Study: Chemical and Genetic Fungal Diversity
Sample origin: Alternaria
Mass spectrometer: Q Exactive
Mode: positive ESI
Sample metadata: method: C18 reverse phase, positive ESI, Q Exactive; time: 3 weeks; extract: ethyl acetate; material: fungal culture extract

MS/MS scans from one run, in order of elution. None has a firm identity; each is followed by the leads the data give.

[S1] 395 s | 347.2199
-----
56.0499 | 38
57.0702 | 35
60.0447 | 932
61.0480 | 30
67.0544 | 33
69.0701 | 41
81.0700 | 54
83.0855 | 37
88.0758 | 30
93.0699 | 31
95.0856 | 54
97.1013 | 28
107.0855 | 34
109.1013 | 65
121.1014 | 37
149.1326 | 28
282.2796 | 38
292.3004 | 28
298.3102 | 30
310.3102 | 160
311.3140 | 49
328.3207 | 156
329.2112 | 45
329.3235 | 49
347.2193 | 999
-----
Tentative composition C19H32NaO4+. Another ion of the same compound would help confirm this.

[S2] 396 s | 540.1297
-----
411.1103 | 32
494.1244 | 40
496.1395 | 42 C29H22NO7+ loss of CO2
499.3033 | 48
522.1187 | 431 C30H20NO8+ loss of H2O
523.1242 | 193
525.1058 | 999 C29H19NO9+•
526.1091 | 168
540.1297 | 318 precursor
-----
[M+H]+ of C30H21NO9; a weak lead is Fredericamycin A, CC=CC=Cc1cc2cc3c(c(O)c2c(=O)[nH]1)C1(CC3)C(O)=c2c(=O)c3c(=O)cc(OC)c(=O)c=3c(=O)c2=C1O or something close to it.
Chance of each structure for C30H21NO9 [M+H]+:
0.30 Fredericamycin A, CC=CC=Cc1cc2cc3c(c(O)c2c(=O)[nH]1)C1(CC3)C(O)=c2c(=O)c3c(=O)cc(OC)c(=O)c=3c(=O)c2=C1O
0.06 CC=CC=Cc1cc2cc3c(c(O)c2c(=O)[nH]1)CC1(C3)C(O)=c2c(=O)c3c(=O)cc(OC)c(=O)c=3c(=O)c2=C1O
0.64 other

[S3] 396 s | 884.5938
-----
87.0441 | 333 C4H7O2+
89.0598 | 999 C4H9O2+
117.0911 | 31
121.0648 | 138 C8H9O+
130.0864 | 58
131.0704 | 121 C6H11O3+
133.0860 | 610 C6H13O3+
147.0805 | 125 C10H11O+
149.0962 | 47 C10H13O+
165.0911 | 78 C10H13O2+
175.0969 | 68 C8H15O4+
177.1124 | 190 C8H17O4+
221.1385 | 33
233.1901 | 251 C16H25O+
259.2061 | 33
277.2163 | 275 C18H29O2+
321.2422 | 45 C20H33O3+
867.5694 | 41 C44H83O16+ loss of NH3
884.5951 | 117 precursor
-----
Tentatively CC(C)(C)CC(C)(C)c1ccc(OCCOCCOCCOCCOCCOCCOCCOCCOCCOCCOCCOCCOCCOCCOCCO)cc1 (C44H82O16, [M+NH4]+).
Chance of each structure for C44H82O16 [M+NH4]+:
0.57 CC(C)(C)CC(C)(C)c1ccc(OCCOCCOCCOCCOCCOCCOCCOCCOCCOCCOCCOCCOCCOCCOCCO)cc1
0.43 other

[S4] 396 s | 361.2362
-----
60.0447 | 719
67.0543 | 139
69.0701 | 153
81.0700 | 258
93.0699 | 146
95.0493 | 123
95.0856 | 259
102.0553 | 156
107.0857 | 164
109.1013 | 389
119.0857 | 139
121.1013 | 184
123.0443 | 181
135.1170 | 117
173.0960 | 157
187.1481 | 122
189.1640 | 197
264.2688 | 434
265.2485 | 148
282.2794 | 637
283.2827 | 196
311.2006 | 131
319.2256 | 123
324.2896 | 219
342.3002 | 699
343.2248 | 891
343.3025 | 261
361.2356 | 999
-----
C22H33O4+; most likely C22H32O4 as [M+H]+. No structure assigned.

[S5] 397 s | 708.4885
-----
57.0702 | 466 C4H9+ (*C(C)(C)C)
87.0441 | 236 C4H7O2+
89.0598 | 999 C4H9O2+ (*CCOCCO)
121.0649 | 150 C8H9O+
131.0704 | 86 C6H11O3+
133.0860 | 650 C6H13O3+ (*CCOCCOCCO)
147.0805 | 109 C10H11O+
149.0961 | 47 C10H13O+
163.1120 | 30
165.0912 | 107 C10H13O2+
175.0970 | 55 C8H15O4+
177.1124 | 206 C8H17O4+ (*CCOCCOCCOCCO)
191.1069 | 32
209.1175 | 33
221.1386 | 44 C10H21O5+ (*CCOCCOCCOCCOCCO)
233.1902 | 245 C16H25O+ (*CCOc1ccc(C(C)(C)CC(C)(C)C)cc1)
259.2058 | 35
277.2164 | 302 C18H29O2+ (*CCOCCOc1ccc(C(C)(C)CC(C)(C)C)cc1)
321.2425 | 64 C20H33O3+ (*CCOCCOCCOc1ccc(C(C)(C)CC(C)(C)C)cc1)
691.4620 | 85 C36H67O12+ loss of NH3
708.4889 | 100 precursor
-----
Likely Octoxynol-11, CC(C)(C)CC(C)(C)c1ccc(OCCOCCOCCOCCOCCOCCOCCOCCOCCOCCOCCO)cc1 (C36H66O12, [M+NH4]+). Likely class: Benzene and substituted derivatives.
Chance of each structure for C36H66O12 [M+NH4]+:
0.75 Octoxynol-11, CC(C)(C)CC(C)(C)c1ccc(OCCOCCOCCOCCOCCOCCOCCOCCOCCOCCOCCO)cc1
0.03 CCCCCCCCc1ccc(OCCOCCOCCOCCOCCOCCOCCOCCOCCOCCOCCO)cc1
0.22 other

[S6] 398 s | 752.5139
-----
57.0702 | 449 C4H9+ (*C(C)(C)C)
87.0441 | 250 C4H7O2+
89.0597 | 999 C4H9O2+ (*CCOCCO)
121.0649 | 142 C8H9O+
130.0864 | 34
131.0704 | 104 C6H11O3+
133.0860 | 649 C6H13O3+ (*CCOCCOCCO)
147.0806 | 117 C10H11O+
149.0961 | 47 C10H13O+
165.0911 | 94 C10H13O2+
175.0968 | 72 C8H15O4+
177.1124 | 220 C8H17O4+ (*CCOCCOCCOCCO)
191.1067 | 35
221.1384 | 46 C10H21O5+ (*CCOCCOCCOCCOCCO)
233.1902 | 249 C16H25O+ (*CCOc1ccc(C(C)(C)CC(C)(C)C)cc1)
259.2060 | 37
277.2163 | 311 C18H29O2+ (*CCOCCOc1ccc(C(C)(C)CC(C)(C)C)cc1)
278.2196 | 32
321.2426 | 63 C20H33O3+ (*CCOCCOCCOc1ccc(C(C)(C)CC(C)(C)C)cc1)
735.4886 | 65 C38H71O13+ loss of NH3
752.5144 | 96 precursor
-----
Likely CC(C)(C)CC(C)(C)c1ccc(OCCOCCOCCOCCOCCOCCOCCOCCOCCOCCOCCOCCO)cc1 (C38H70O13, [M+NH4]+).
Chance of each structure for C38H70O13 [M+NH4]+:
0.74 CC(C)(C)CC(C)(C)c1ccc(OCCOCCOCCOCCOCCOCCOCCOCCOCCOCCOCCOCCO)cc1
0.04 CCCCCCCCc1ccc(OCCOCCOCCOCCOCCOCCOCCOCCOCCOCCOCCOCCO)cc1
0.22 other

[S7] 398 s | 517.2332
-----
57.0702 | 119 C4H9+
58.0736 | 18
69.0700 | 23 C5H9+
81.0700 | 34 C6H9+
87.0442 | 21 C4H7O2+
89.0598 | 192
90.0631 | 36
93.0699 | 19 C7H9+
95.0857 | 30 C7H11+
109.1014 | 20 C8H13+
121.0649 | 81 C8H9O+
122.0683 | 31
133.0861 | 119
134.0893 | 28
147.0806 | 24 C10H11O+
165.0911 | 42 C10H13O2+
166.0945 | 22
177.1123 | 23
233.1900 | 33 C16H25O+
234.1936 | 32
263.2374 | 25 C18H31O+
277.2164 | 30 C18H29O2+
278.2199 | 45
359.2066 | 23
481.2560 | 264 C27H38NaO6+ loss of HCl
482.2590 | 34
499.3041 | 37
517.2335 | 999 precursor
-----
C27H39ClNaO6+; most likely C27H39ClO6 as [M+Na]+. No structure assigned. A better scan would help confirm this.

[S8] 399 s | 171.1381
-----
55.0546 | 26 C4H7+
57.0702 | 24 C4H9+
67.0543 | 21 C5H7+
69.0700 | 62 C5H9+
71.0857 | 187 C5H11+
72.0445 | 129
81.0700 | 73 C6H9+ loss of C4H10O2
83.0856 | 54 C6H11+ loss of C4H8O2
84.0445 | 49
85.0648 | 21 C5H9O+ loss of C5H10O
89.0710 | 241
93.0699 | 32 C7H9+ loss of C3H10O2
95.0855 | 50 C7H11+ loss of C3H8O2
97.0649 | 49 C6H9O+ loss of C4H10O
99.0805 | 233 C6H11O+ loss of C4H8O
100.1123 | 18
101.0599 | 24 C5H9O2+ loss of C5H10
107.0856 | 46 C8H11+ loss of C2H8O2
109.1013 | 59 C8H13+ loss of C2H6O2
111.0443 | 20
111.0805 | 51 C7H11O+ loss of C3H8O
125.0598 | 30
130.0500 | 68
135.1169 | 25 C10H15+ loss of 2 H2O
153.0548 | 30
153.0911 | 30
153.1274 | 42 C10H17O+ loss of H2O
171.1378 | 999 precursor
-----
C10H19O2+; most likely C10H18O2 as [M+H]+. No structure assigned.
Chance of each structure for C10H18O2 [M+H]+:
0.12 3-methylnonane-2,4-dione, CCCCCC(=O)C(C)C(C)=O
0.88 other

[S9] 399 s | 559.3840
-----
57.0702 | 537 C4H9+
87.0442 | 138 C4H7O2+
89.0598 | 999 C4H9O2+
93.0699 | 36
121.0649 | 289 C8H9O+
130.0864 | 62
131.0705 | 44 C6H11O3+
133.0861 | 653 C6H13O3+
134.0450 | 45
147.0805 | 136 C10H11O+
149.0963 | 42 C10H13O+
165.0912 | 217 C10H13O2+
177.1125 | 191 C8H17O4+
191.1070 | 31
209.1172 | 78 C12H17O3+
233.1902 | 269 C16H25O+
277.2164 | 358 C18H29O2+
278.2199 | 39
321.2426 | 45 C20H33O3+
403.2332 | 32
447.2591 | 60 C22H39O9+
515.3587 | 31
-----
Tentatively Anapoe-X-114, CC(C)(C)CC(C)(C)c1ccc(OCCOCCOCCOCCOCCOCCOCCOCCO)cc1 (C30H54O9, [M+H]+).
Chance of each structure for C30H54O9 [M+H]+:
0.70 Anapoe-X-114, CC(C)(C)CC(C)(C)c1ccc(OCCOCCOCCOCCOCCOCCOCCOCCO)cc1
0.30 other

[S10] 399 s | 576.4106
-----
57.0702 | 497 C4H9+
87.0441 | 141 C4H7O2+
89.0598 | 999 C4H9O2+
121.0649 | 258 C8H9O+
131.0705 | 50 C6H11O3+
133.0860 | 675 C6H13O3+
147.0805 | 117 C10H11O+
149.0963 | 42 C10H13O+
165.0911 | 211 C10H13O2+
175.0966 | 31
177.1124 | 208 C8H17O4+
191.1069 | 38
209.1173 | 76 C12H17O3+
221.1388 | 48 C10H21O5+
233.1902 | 251 C16H25O+
277.2163 | 366 C18H29O2+
321.2424 | 74
447.2589 | 129 C22H39O9+
559.3841 | 240 C30H55O9+ loss of NH3
560.3879 | 36
576.4106 | 99 precursor
-----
Tentatively Anapoe-X-114, CC(C)(C)CC(C)(C)c1ccc(OCCOCCOCCOCCOCCOCCOCCOCCO)cc1 (C30H54O9, [M+NH4]+).
Chance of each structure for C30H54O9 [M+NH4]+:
0.54 Anapoe-X-114, CC(C)(C)CC(C)(C)c1ccc(OCCOCCOCCOCCOCCOCCOCCOCCO)cc1
0.11 CCCCCCCCc1ccc(OCCOCCOCCOCCOCCOCCOCCOCCO)cc1
0.35 other

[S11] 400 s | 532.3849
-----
57.0702 | 514 C4H9+ (*C(C)(C)C)
87.0442 | 100 C4H7O2+
89.0598 | 999
121.0649 | 313 C8H9O+
131.0704 | 32
133.0860 | 706
147.0806 | 115 C10H11O+
149.0962 | 38
165.0911 | 270 C10H13O2+
177.1124 | 227
191.1068 | 33
209.1174 | 126 C12H17O3+
221.1384 | 38
233.1902 | 263 C16H25O+ (*CCOc1ccc(C(C)(C)CC(C)(C)C)cc1)
277.2163 | 377 C18H29O2+ (*CCOCCOc1ccc(C(C)(C)CC(C)(C)C)cc1)
278.2193 | 35
315.1805 | 40 C16H27O6+
321.2424 | 95
403.2328 | 323 C20H35O8+ (*c1ccc(OCCOCCOCCOCCOCCOCCOCCO)cc1)
404.2371 | 38
515.3583 | 389 C28H51O8+ loss of NH3
516.3616 | 69
532.3856 | 103 precursor
-----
Likely CC(C)(C)CC(C)(C)c1ccc(OCCOCCOCCOCCOCCOCCOCCO)cc1 (C28H50O8, [M+NH4]+). Likely class: Benzene and substituted derivatives.
Chance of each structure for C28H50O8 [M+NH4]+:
0.74 CC(C)(C)CC(C)(C)c1ccc(OCCOCCOCCOCCOCCOCCOCCO)cc1
0.26 other

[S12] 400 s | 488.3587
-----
57.0702 | 521 C4H9+ (*C(C)(C)C)
87.0441 | 75 C4H7O2+
89.0598 | 999
93.0700 | 35
121.0649 | 486 C8H9O+
133.0860 | 662
147.0806 | 125 C10H11O+
149.0963 | 32
165.0911 | 405 C10H13O2+
177.1124 | 205
209.1173 | 152 C12H17O3+
233.1901 | 262 C16H25O+ (*CCOc1ccc(C(C)(C)CC(C)(C)C)cc1)
271.1540 | 54 C14H23O5+
277.2163 | 349
278.2195 | 41
315.1806 | 38
321.2425 | 52
359.2065 | 676 C18H31O7+ (*c1ccc(OCCOCCOCCOCCOCCOCCO)cc1)
360.2096 | 78
471.3318 | 486 C26H47O7+ loss of NH3
472.3350 | 83
488.3592 | 62 precursor
-----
Likely CC(C)(C)CC(C)(C)c1ccc(OCCOCCOCCOCCOCCOCCO)cc1 (C26H46O7, [M+NH4]+). Likely class: Benzene and substituted derivatives.
Chance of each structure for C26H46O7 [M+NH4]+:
0.78 CC(C)(C)CC(C)(C)c1ccc(OCCOCCOCCOCCOCCOCCO)cc1
0.22 other

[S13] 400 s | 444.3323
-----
57.0702 | 455 C4H9+ (*C(C)(C)C)
69.0701 | 32
81.0699 | 34
83.0492 | 33
89.0598 | 694
93.0700 | 52 C7H9+
95.0857 | 33
107.0856 | 33
119.0857 | 32
121.0649 | 528 C8H9O+
133.0861 | 490
147.0806 | 91 C10H11O+
165.0912 | 426 C10H13O2+
177.1126 | 87
209.1174 | 165 C12H17O3+
227.1271 | 39
233.1902 | 150 C16H25O+ (*CCOc1ccc(C(C)(C)CC(C)(C)C)cc1)
271.1537 | 35
277.2164 | 150
315.1802 | 999 C16H27O6+ (*c1ccc(OCCOCCOCCOCCOCCO)cc1)
316.1836 | 99
427.3059 | 354 C24H43O6+ loss of NH3
428.3092 | 55
-----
Likely CC(C)(C)CC(C)(C)c1ccc(OCCOCCOCCOCCOCCO)cc1 (C24H42O6, [M+NH4]+).
Chance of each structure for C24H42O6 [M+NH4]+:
0.76 CC(C)(C)CC(C)(C)c1ccc(OCCOCCOCCOCCOCCO)cc1
0.24 other

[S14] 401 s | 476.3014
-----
135.0805 | 222 C9H11O+
173.0963 | 113 C12H13O+
191.1068 | 999 C12H15O2+ (*C(C)(C)c1ccc(OCC2CO2)cc1)
192.1101 | 78
309.2062 | 68 C18H29O4+ (*C(C)(C)c1ccc(OCC(O)COCCOCCCC)cc1)
323.1642 | 45
-----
Likely CCCCOCCOCC(O)COc1ccc(C(C)(C)c2ccc(OCC3CO3)cc2)cc1 (C27H38O6, [M+NH4]+).
Chance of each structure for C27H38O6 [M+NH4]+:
0.78 CCCCOCCOCC(O)COc1ccc(C(C)(C)c2ccc(OCC3CO3)cc2)cc1
0.22 other

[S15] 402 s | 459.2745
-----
135.0805 | 288 C9H11O+
173.0962 | 147 C12H13O+
191.1068 | 999 C12H15O2+ (*C(C)(C)c1ccc(OCC2CO2)cc1)
192.1102 | 78
235.1329 | 34
309.2062 | 42 C18H29O4+ (*C(C)(C)c1ccc(OCC(O)COCCOCCCC)cc1)
323.1643 | 40
-----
Likely CCCCOCCOCC(O)COc1ccc(C(C)(C)c2ccc(OCC3CO3)cc2)cc1 (C27H38O6, [M+H]+).
Chance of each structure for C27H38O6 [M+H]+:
0.71 CCCCOCCOCC(O)COc1ccc(C(C)(C)c2ccc(OCC3CO3)cc2)cc1
0.29 other

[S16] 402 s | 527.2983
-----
57.0338 | 9 C3H5O+
57.0702 | 26 C4H9+
67.0544 | 6
69.0700 | 17 C5H9+
71.0857 | 23 C5H11+
81.0699 | 14 C6H9+
83.0857 | 13 C6H11+
85.1013 | 14 C6H13+
95.0855 | 21 C7H11+
97.1013 | 9 C7H13+
109.1014 | 13 C8H13+
117.0547 | 22 C5H9O3+
182.1546 | 6
186.1491 | 21
200.1648 | 97
201.1638 | 13 C15H21+
312.2892 | 9
313.2740 | 186 C19H37O3+
314.2772 | 20
340.3217 | 7
509.1093 | 6
509.2876 | 33 C29H42NaO6+ loss of H2O
527.2982 | 999 precursor
-----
Tentative composition C29H44NaO7+.

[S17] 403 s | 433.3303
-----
85.0648 | 103 C5H9O+
107.0856 | 67 C8H11+
109.1012 | 55 C8H13+
113.0597 | 95 C6H9O2+
119.0856 | 999 C9H11+
120.0890 | 72
121.1012 | 95
145.1013 | 50 C11H13+
147.1169 | 105 C11H15+
157.1013 | 70 C12H13+
158.1046 | 63
159.1172 | 76 C12H15+
160.1203 | 45
161.1326 | 90 C12H17+
253.1953 | 140
254.1986 | 301
255.2109 | 554 C19H27+
256.2143 | 86
271.2058 | 288 C19H27O+
272.2092 | 613
273.2213 | 718 C19H29O+
274.2248 | 100
356.2667 | 64
357.2769 | 76
414.3080 | 285
415.3196 | 321
416.3229 | 56
433.3305 | 237 precursor
-----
[M+H]+ of C27H44O4; a weak lead is Barbourgenin, CC1C2C(CC3C4CCC5CC(O)CCC5(C)C4CCC32C)OC12CCC(CO)CO2 or something close to it.

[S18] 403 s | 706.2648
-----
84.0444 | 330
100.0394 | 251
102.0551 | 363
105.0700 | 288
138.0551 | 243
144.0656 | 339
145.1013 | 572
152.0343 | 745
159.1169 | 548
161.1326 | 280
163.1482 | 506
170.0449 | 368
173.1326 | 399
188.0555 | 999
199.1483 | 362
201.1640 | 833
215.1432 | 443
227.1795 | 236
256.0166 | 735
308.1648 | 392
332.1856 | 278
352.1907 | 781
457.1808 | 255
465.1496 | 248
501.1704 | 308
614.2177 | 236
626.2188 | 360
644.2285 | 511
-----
Candidate ion formulas, none certain: C41H40NO10+ 0.52. Top candidate: [M+H]+ of C41H39NO10. Assuming C41H40NO10+: peaks explained: 644.2285 C39H34NO8+, 626.2188 C39H32NO7+, 614.2177 C38H32NO7+, 501.1704 C33H25O5+, 465.1496 C33H21O3+, 457.1808 C32H25O3+, 352.1907 C22H26NO3+, 332.1856 C19H26NO4+, 308.1648 C20H22NO2+, 227.1795 C17H23+, 215.1432 C15H19O+, 201.1640 C15H21+, 199.1483 C15H19+, 188.0555 C7H10NO5+, 173.1326 C13H17+, 170.0449 C7H8NO4+, 163.1482 C12H19+, 161.1326 C12H17+, 159.1169 C12H15+, 152.0343 C7H6NO3+, 145.1013 C11H13+, 144.0656 C6H10NO3+, 138.0551 C7H8NO2+, 105.0700 C8H9+, 102.0551 C4H8NO2+, 100.0394 C4H6NO2+, 84.0444 C4H6NO+.

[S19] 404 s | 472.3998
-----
56.0498 | 36 C3H6N+
57.0702 | 49 C4H9+
60.0447 | 888 C2H6NO+
67.0544 | 31
69.0700 | 45 C5H9+
74.0601 | 43 C3H8NO+
81.0699 | 48 C6H9+
83.0856 | 36 C6H11+
89.0598 | 41
93.0700 | 28
95.0855 | 51 C7H11+
97.1012 | 31
109.1012 | 37 C8H13+
121.0648 | 28
198.1490 | 133 C11H20NO2+
216.1595 | 733 C11H22NO3+
217.1628 | 47
252.2682 | 38 C17H34N+
264.2690 | 40 C18H34N+
270.2791 | 55 C17H36NO+
282.2791 | 346 C18H36NO+
283.2828 | 42
300.2896 | 434 C18H38NO2+
301.2928 | 44
454.3891 | 66 C27H52NO4+ loss of H2O
472.4001 | 999 precursor
-----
Tentatively the lipid Cer 27:1;O4 (C27H53NO5, [M+H]+).
